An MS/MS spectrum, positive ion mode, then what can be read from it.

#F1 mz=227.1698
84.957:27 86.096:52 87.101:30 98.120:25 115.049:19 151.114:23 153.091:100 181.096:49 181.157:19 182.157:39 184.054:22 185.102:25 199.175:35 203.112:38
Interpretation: Mass differences fit CO to 199.175. No confident formula. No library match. Elutes at 202 s.

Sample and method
Study organism: Homo sapiens
Acquired on: maXis
Sample: method: C18 reverse phase, positive ESI, maXis Impact HD; medium: brain heart infusion broth; strain: Megasphaera sp. DNF00912; material: culture supernatant; setting: anaerobic; extract: SPE, 100% methanol elution
Dataset: HMP cultures full set
